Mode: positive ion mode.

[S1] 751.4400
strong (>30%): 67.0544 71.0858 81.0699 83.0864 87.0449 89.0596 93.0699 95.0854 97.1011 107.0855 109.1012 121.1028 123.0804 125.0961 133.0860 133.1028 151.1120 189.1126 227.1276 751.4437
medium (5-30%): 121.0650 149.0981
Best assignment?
Fragments with one fitting formula: 109.1012 C8H13+, 107.0855 C8H11+, 97.1011 C7H13+, 93.0699 C7H9+, 89.0596 C4H9O2+, 87.0449 C4H7O2+, 83.0864 C6H11+, 81.0699 C6H9+, 71.0858 C5H11+, 67.0544 C5H7+. Commonly read as 89.0596 (polyethylene glycol unit), though other structures fit. Formula: undetermined. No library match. Observed at 5.3 min.

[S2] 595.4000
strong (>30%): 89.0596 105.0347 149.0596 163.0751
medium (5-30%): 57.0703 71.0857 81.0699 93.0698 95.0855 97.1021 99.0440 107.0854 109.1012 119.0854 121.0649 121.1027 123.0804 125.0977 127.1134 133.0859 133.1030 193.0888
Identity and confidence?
Fragments with one fitting formula: 109.1012 C8H13+, 97.1021 C7H13+, 95.0855 C7H11+, 93.0698 C7H9+, 89.0596 C4H9O2+, 81.0699 C6H9+, 71.0857 C5H11+, 57.0703 C4H9+. Commonly read as 89.0596 (polyethylene glycol unit), though other structures fit. Formula: undetermined. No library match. Observed at 5.3 min.

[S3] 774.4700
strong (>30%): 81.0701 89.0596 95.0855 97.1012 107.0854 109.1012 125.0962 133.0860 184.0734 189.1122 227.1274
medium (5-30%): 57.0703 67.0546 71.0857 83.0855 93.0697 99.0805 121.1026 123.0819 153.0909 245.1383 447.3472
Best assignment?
Fragments with one fitting formula: 121.1026 C9H13+, 109.1012 C8H13+, 97.1012 C7H13+, 95.0855 C7H11+, 89.0596 C4H9O2+, 83.0855 C6H11+, 81.0701 C6H9+, 71.0857 C5H11+, 67.0546 C5H7+, 57.0703 C4H9+. Commonly read as 89.0596 (polyethylene glycol unit), though other structures fit. Formula: undetermined. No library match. Observed at 5.3 min.

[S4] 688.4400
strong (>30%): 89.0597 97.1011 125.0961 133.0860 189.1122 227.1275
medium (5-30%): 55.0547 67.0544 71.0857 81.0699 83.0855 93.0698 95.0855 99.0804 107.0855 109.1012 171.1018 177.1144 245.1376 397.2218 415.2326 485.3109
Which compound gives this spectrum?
Fragments with one fitting formula: 109.1012 C8H13+, 107.0855 C8H11+, 97.1011 C7H13+, 95.0855 C7H11+, 93.0698 C7H9+, 89.0597 C4H9O2+, 83.0855 C6H11+, 81.0699 C6H9+, 71.0857 C5H11+, 67.0544 C5H7+, 55.0547 C4H7+. Commonly read as 89.0597 (polyethylene glycol unit), though other structures fit. Candidate ion formulas, none certain: C39H62NO9+, score 0.12. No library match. Observed at 5.4 min.

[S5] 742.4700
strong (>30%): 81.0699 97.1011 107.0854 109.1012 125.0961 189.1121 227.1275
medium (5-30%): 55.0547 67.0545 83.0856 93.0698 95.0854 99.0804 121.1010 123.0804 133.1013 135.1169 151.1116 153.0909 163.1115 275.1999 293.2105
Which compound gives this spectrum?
Fragments with one fitting formula: 135.1169 C10H15+, 133.1013 C10H13+, 109.1012 C8H13+, 97.1011 C7H13+, 93.0698 C7H9+, 83.0856 C6H11+, 81.0699 C6H9+, 67.0545 C5H7+, 55.0547 C4H7+. Candidate ion formulas, none certain: C39H68NO12+, score 0.12; C46H64NO7+, score 0.09. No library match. Observed at 5.4 min.

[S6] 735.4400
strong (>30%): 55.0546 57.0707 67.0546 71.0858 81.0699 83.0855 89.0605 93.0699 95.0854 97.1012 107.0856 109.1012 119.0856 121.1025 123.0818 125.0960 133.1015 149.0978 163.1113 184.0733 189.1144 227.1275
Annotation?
Fragments with one fitting formula: 133.1015 C10H13+, 121.1025 C9H13+, 119.0856 C9H11+, 109.1012 C8H13+, 107.0856 C8H11+, 97.1012 C7H13+, 93.0699 C7H9+, 89.0605 C4H9O2+, 83.0855 C6H11+, 81.0699 C6H9+, 71.0858 C5H11+, 67.0546 C5H7+, 57.0707 C4H9+, 55.0546 C4H7+. Commonly read as 89.0605 (polyethylene glycol unit), though other structures fit. Formula: undetermined. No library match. Observed at 5.4 min.

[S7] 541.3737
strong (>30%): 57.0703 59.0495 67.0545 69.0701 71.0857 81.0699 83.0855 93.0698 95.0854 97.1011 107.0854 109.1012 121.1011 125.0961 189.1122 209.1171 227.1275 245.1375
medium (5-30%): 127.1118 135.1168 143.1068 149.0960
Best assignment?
Tentative composition C30H53O8+. Another ion of the same compound would help confirm this. Estimated probability 0.85. Observed at 5.4 min.
Peaks:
- 57.0703 C4H9+
- 59.0495 C3H7O+
- 67.0545 C5H7+
- 69.0701 C5H9+
- 71.0857 C5H11+
- 81.0699 C6H9+
- 83.0855 C6H11+
- 93.0698 C7H9+
- 95.0854 C7H11+
- 97.1011 C7H13+
- 107.0854 C8H11+
- 109.1012 C8H13+
- 121.1011 C9H13+
- 127.1118 C8H15O+
- 135.1168 C10H15+
- 143.1068 C8H15O2+
- 149.0960 C10H13O+
- 189.1122 C9H17O4+
- 209.1171 C12H17O3+
- 227.1275 C12H19O4+
- 245.1375 C12H21O5+

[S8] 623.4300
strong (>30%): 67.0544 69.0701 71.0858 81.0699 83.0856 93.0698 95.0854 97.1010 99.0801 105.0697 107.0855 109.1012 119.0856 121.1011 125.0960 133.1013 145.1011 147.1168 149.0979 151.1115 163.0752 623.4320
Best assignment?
Fragments with one fitting formula: 147.1168 C11H15+, 133.1013 C10H13+, 121.1011 C9H13+, 119.0856 C9H11+, 109.1012 C8H13+, 107.0855 C8H11+, 97.1010 C7H13+, 93.0698 C7H9+, 83.0856 C6H11+, 81.0699 C6H9+, 71.0858 C5H11+, 69.0701 C5H9+, 67.0544 C5H7+. Candidate ion formulas, none certain: C39H59O6+, score 0.15. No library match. Observed at 5.4 min.

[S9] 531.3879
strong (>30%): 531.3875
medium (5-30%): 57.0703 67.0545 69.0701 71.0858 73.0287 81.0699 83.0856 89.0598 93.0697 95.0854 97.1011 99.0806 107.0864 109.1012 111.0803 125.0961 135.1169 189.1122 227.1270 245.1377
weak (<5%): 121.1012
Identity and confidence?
Likely formula C27H56O8 ([M+Na]+, ion C27H56NaO8+). Class: Organooxygen compounds. Another ion of the same compound would help confirm this. Estimated probability 0.85. Observed at 5.4 min.
Peaks:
- 57.0703 C4H9+
- 67.0545 C5H7+
- 69.0701 C5H9+
- 71.0858 C5H11+
- 73.0287 C3H5O2+
- 81.0699 C6H9+
- 83.0856 C6H11+
- 93.0697 C7H9+
- 95.0854 C7H11+
- 97.1011 C7H13+
- 99.0806 C6H11O+
- 107.0864 C8H11+
- 109.1012 C8H13+
- 111.0803 C7H11O+
- 121.1012 C9H13+
- 135.1169 C10H15+
- 189.1122 C9H17O4+
- 531.3875 C27H56NaO8+ precursor

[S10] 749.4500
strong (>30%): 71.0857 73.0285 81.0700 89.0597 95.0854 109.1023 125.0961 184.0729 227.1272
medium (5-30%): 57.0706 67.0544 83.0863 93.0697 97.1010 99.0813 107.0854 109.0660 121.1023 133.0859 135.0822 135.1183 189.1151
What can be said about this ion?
Fragments with one fitting formula: 135.1183 C10H15+, 121.1023 C9H13+, 109.1023 C8H13+, 109.0660 C7H9O+, 97.1010 C7H13+, 89.0597 C4H9O2+, 83.0863 C6H11+, 81.0700 C6H9+, 73.0285 C3H5O2+, 71.0857 C5H11+, 67.0544 C5H7+, 57.0706 C4H9+. Commonly read as 89.0597 (polyethylene glycol unit), though other structures fit. Formula: undetermined. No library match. Observed at 5.5 min.

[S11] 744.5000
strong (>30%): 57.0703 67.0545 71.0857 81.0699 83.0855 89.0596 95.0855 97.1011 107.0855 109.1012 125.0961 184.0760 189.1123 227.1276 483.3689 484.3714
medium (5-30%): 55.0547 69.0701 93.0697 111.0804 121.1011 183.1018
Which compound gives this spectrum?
Fragments with one fitting formula: 109.1012 C8H13+, 107.0855 C8H11+, 97.1011 C7H13+, 95.0855 C7H11+, 89.0596 C4H9O2+, 83.0855 C6H11+, 81.0699 C6H9+, 71.0857 C5H11+, 69.0701 C5H9+, 67.0545 C5H7+, 57.0703 C4H9+, 55.0547 C4H7+. Commonly read as 89.0596 (polyethylene glycol unit), though other structures fit. Formula: undetermined. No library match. Observed at 5.5 min.

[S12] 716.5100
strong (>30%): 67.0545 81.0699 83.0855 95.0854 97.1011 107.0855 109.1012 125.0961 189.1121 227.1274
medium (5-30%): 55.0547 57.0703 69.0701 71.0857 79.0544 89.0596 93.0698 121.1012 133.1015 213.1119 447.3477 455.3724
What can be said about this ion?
Fragments with one fitting formula: 133.1015 C10H13+, 121.1012 C9H13+, 109.1012 C8H13+, 107.0855 C8H11+, 97.1011 C7H13+, 93.0698 C7H9+, 89.0596 C4H9O2+, 83.0855 C6H11+, 81.0699 C6H9+, 79.0544 C6H7+, 71.0857 C5H11+, 69.0701 C5H9+, 67.0545 C5H7+, 57.0703 C4H9+, 55.0547 C4H7+. Commonly read as 89.0596 (polyethylene glycol unit), though other structures fit. Formula: undetermined. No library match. Observed at 5.5 min.

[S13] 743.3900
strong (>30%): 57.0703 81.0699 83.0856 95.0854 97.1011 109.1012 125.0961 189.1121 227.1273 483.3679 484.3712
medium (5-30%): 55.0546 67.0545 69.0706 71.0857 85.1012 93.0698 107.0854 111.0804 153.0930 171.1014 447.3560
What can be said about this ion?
A weak lead: PI 25:1;O2, C34H63O15P, [M+H]+. Estimated probability 0.65. Observed at 5.5 min.
Peaks:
- 55.0546 C4H7+
- 57.0703 C4H9+
- 67.0545 C5H7+
- 69.0706 C5H9+
- 71.0857 C5H11+
- 81.0699 C6H9+
- 83.0856 C6H11+
- 85.1012 C6H13+
- 93.0698 C7H9+
- 95.0854 C7H11+
- 97.1011 C7H13+
- 107.0854 C8H11+
- 109.1012 C8H13+
- 111.0804 C7H11O+
- 171.1014 C9H15O3+
- 189.1121 C9H17O4+
- 227.1273 C12H19O4+
- 447.3560 C25H52O4P+
- 483.3679 C28H51O6+

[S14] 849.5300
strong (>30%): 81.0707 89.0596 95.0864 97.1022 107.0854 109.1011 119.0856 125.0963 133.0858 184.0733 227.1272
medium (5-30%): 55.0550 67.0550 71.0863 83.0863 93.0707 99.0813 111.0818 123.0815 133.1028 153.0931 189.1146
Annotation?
Fragments with one fitting formula: 119.0856 C9H11+, 111.0818 C7H11O+, 109.1011 C8H13+, 97.1022 C7H13+, 95.0864 C7H11+, 93.0707 C7H9+, 89.0596 C4H9O2+, 83.0863 C6H11+, 81.0707 C6H9+, 71.0863 C5H11+, 67.0550 C5H7+, 55.0550 C4H7+. Commonly read as 89.0596 (polyethylene glycol unit), though other structures fit. Formula: undetermined. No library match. Observed at 5.6 min.

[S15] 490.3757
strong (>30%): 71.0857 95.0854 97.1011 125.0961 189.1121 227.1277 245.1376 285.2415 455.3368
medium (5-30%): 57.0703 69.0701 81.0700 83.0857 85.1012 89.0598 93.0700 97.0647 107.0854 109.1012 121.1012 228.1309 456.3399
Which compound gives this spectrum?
Tentative composition C26H52NO7+. Observed at 5.6 min.
Peaks:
- 57.0703 C4H9+
- 69.0701 C5H9+
- 71.0857 C5H11+
- 81.0700 C6H9+
- 83.0857 C6H11+
- 85.1012 C6H13+
- 93.0700 C7H9+
- 95.0854 C7H11+
- 97.0647 C6H9O+
- 97.1011 C7H13+
- 107.0854 C8H11+
- 109.1012 C8H13+
- 121.1012 C9H13+
- 189.1121 C9H17O4+
- 227.1277 C12H19O4+
- 245.1376 C12H21O5+
- 285.2415 C17H33O3+
- 455.3368 C26H47O6+ (loss of H2O + NH3)

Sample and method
Organism: Homo sapiens
MS platform: Q Exactive
Study design: Untargeted metabolomics of human plasma and stool samples to study the effect of sleep and circadian disruption. Runs include plasma and stool samples plus solvent blanks, methanol QC and standard mix runs.
Preparation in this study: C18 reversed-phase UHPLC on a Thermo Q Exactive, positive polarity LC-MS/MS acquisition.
Method: C18 RP-UHPLC, positive mode, Q Exactive
Material: feces
Project: ONR HumanStudy
Repository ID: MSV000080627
